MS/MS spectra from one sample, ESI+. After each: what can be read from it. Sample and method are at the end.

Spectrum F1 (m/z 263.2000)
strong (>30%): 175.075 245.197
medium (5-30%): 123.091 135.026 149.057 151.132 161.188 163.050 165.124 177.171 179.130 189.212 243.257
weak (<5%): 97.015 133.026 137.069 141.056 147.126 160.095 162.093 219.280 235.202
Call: The ion is C17H27O2+. A better scan would help confirm this. Much of the strong signal is not assigned to this ion. Retention time: 19.1 min.

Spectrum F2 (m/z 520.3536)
strong (>30%): 363.172 [C20H28O4P+] 419.235 [C24H36O4P+]
medium (5-30%): 307.109 [C16H20O4P+]
weak (<5%): 461.256 475.297
Call: [M+NH4]+ of C30H47O4P; best candidate, uncertain: bis(2,4-ditert-butylphenyl) ethyl phosphate, CCOP(=O)(Oc1ccc(C(C)(C)C)cc1C(C)(C)C)Oc1ccc(C(C)(C)C)cc1C(C)(C)C. Estimated probability 0.63. Retention time: 19.2 min.
Possible structures for C30H47O4P [M+NH4]+ (probability): bis(2,4-ditert-butylphenyl) ethyl phosphate, CCOP(=O)(Oc1ccc(C(C)(C)C)cc1C(C)(C)C)Oc1ccc(C(C)(C)C)cc1C(C)(C)C, p=0.63; other, p=0.37

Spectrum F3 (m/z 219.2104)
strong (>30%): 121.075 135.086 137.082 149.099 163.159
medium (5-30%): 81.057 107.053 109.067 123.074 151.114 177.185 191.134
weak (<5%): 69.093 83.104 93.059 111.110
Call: The ion is C16H27+. A better scan would help confirm this. Much of the strong signal is not assigned to this ion. Retention time: 19.5 min.

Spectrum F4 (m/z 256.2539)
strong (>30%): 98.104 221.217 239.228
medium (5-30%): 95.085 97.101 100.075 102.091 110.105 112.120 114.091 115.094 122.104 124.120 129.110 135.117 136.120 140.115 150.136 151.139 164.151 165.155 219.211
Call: Neutral losses: NH3 to 239.228, H2O + NH3 to 221.217. Retention time: 19.5 min.

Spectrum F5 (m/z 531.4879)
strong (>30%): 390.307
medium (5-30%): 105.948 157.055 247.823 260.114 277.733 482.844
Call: Ion formula probably C34H63N2O2+. A better scan would help confirm this. Much of the strong signal is not assigned to this ion. Retention time: 19.6 min.

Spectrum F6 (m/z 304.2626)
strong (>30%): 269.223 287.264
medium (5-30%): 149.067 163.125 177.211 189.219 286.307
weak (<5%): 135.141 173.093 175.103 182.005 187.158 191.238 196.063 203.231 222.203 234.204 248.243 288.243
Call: Ion formula probably C20H34NO+. Much of the strong signal is not assigned to this ion. Retention time: 20.2 min.

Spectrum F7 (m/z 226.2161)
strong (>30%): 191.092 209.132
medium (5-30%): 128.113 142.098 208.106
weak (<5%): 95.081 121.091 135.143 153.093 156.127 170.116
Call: The ion is C14H28NO+. A better scan would help confirm this. Much of the strong signal is not assigned to this ion. Retention time: 20.2 min.

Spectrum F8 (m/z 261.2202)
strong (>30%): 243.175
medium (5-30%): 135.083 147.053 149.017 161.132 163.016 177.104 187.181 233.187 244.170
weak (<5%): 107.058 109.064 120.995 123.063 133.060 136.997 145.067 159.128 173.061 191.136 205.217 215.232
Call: Ion formula probably C18H29O+. A better scan would help confirm this. Much of the strong signal is not assigned to this ion. Retention time: 20.3 min.

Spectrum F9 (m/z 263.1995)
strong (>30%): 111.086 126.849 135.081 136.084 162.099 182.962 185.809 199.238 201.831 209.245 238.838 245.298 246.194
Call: Ion formula probably C17H27O2+. Much of the strong signal is not assigned to this ion. Retention time: 20.3 min.

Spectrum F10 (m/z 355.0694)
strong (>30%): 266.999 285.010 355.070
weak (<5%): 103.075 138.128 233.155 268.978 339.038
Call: Likely siloxane background ion. Estimated probability 0.95. Retention time: 20.5 min.

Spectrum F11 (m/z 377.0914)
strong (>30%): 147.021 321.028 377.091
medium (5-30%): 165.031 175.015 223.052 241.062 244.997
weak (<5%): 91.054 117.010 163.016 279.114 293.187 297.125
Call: Likely metal adduct ion. Estimated probability 0.66. Retention time: 20.6 min.

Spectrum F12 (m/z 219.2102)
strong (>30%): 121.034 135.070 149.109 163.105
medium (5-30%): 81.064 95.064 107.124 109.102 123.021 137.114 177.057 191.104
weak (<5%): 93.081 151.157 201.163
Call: The ion is C16H27+. A better scan would help confirm this. Much of the strong signal is not assigned to this ion. Retention time: 20.7 min.

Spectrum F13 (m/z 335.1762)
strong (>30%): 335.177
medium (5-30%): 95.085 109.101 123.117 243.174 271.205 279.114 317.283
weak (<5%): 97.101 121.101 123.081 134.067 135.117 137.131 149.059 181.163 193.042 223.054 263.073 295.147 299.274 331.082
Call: Neutral losses: C4H8 to 279.114. Low-mass fragments fit 135.117 C10H15+, 123.117 C9H15+, 123.081 C8H11O+, 121.101 C9H13+, 109.101 C8H13+, 97.101 C7H13+, 95.085 C7H11+. Retention time: 21.0 min.

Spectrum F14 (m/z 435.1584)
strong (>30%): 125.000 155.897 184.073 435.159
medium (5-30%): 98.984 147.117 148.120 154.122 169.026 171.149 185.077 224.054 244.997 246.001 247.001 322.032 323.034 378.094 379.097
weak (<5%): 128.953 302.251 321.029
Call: Neutral losses: C4H8 to 379.097. Low-mass fragments fit 171.149 C9H19N2O+, 154.122 C9H16NO+, 147.117 C11H15+. Retention time: 21.0 min.

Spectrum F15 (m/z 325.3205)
strong (>30%): 95.085 [C7H11+] 97.101 [C7H13+] 105.033 109.100 [C8H13+] 111.117 [C8H15+] 123.117 [C9H15+] 151.148 [C11H19+] 222.253 235.204 283.316
medium (5-30%): 115.094
Call: Ion formula probably C20H41N2O+. Estimated probability 0.71. Retention time: 21.1 min.
Possible structures for C20H40N2O [M+H]+ (probability): [(Z)-nonadec-9-enyl]urea, CCCCCCCCCC=CCCCCCCCCNC(N)=O, p=0.22; 20-aminoicos-9-enamide, NCCCCCCCCCCC=CCCCCCCCC(N)=O, p=0.08; other, p=0.70

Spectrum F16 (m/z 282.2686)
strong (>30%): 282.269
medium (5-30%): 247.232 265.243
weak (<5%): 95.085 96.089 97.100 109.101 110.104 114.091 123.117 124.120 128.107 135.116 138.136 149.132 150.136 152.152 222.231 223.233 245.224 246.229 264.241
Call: Ion formula probably C18H34NO+. What was isolated is the M+2 isotope of that ion. Retention time: 21.1 min.

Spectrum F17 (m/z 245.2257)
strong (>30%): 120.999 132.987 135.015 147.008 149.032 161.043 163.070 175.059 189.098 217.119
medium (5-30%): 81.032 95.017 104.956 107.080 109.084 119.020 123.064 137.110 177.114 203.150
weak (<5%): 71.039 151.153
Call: The ion is C18H29+. Another ion of the same compound would help confirm this. Much of the strong signal is not assigned to this ion. Retention time: 21.3 min.

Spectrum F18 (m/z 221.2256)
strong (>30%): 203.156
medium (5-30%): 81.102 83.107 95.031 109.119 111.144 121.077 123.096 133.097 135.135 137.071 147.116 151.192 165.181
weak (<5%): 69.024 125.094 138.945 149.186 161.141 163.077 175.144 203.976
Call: The ion is C16H29+. A better scan would help confirm this. Much of the strong signal is not assigned to this ion. Retention time: 21.6 min.

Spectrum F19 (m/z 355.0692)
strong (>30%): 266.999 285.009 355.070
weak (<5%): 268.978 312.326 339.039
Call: Likely siloxane background ion. Estimated probability 0.95. Retention time: 21.7 min.

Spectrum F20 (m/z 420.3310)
strong (>30%): 171.138 [C10H19O2+] 266.284 [C18H36N+]
Call: Ion formula probably C22H46NO6+. Estimated probability 0.65. Retention time: 21.7 min.

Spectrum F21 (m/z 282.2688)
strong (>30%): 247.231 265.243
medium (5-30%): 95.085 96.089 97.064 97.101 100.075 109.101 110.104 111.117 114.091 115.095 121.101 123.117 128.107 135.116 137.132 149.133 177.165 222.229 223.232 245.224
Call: Ion formula probably C18H34NO+. What was isolated is the M+2 isotope of that ion. Retention time: 22.1 min.

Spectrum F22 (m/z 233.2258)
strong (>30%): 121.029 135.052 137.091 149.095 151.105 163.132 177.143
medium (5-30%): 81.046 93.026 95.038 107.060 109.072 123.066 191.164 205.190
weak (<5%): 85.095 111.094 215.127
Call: The ion is C17H29+. A better scan would help confirm this. Much of the strong signal is not assigned to this ion. Retention time: 22.1 min.

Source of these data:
Organism or sample type: Homo sapiens
Instrument: LTQ Orbitrap Velos
Preparation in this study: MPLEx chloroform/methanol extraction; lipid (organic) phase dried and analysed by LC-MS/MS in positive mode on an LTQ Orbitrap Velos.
Time: 7 hours
Material: Calu-3 2B4 cells
Method: lipidomics, positive mode
Treatment: mock infection
Study: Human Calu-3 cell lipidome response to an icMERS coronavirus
